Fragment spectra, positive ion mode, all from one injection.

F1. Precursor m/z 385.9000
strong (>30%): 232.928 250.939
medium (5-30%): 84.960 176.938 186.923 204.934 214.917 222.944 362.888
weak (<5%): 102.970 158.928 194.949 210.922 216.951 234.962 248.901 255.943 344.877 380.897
Reads as inorganic or metal-containing ion. Elutes at 502 s.

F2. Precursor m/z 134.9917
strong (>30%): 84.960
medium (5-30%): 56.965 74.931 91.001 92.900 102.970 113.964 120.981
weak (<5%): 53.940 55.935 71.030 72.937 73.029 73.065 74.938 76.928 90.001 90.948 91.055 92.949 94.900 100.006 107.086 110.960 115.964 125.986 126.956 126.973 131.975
Reads as inorganic or metal-containing ion. Elutes at 503 s.

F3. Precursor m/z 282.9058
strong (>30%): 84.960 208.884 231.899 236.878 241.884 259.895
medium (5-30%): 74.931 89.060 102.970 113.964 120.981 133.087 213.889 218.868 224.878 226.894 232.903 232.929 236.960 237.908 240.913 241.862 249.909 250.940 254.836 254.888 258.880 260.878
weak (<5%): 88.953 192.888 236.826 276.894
Reads as inorganic or metal-containing ion. Elutes at 503 s.

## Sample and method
MS platform: Q Exactive
Sample: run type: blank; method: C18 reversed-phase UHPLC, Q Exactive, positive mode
Data set: EMP 500 Metabolomics
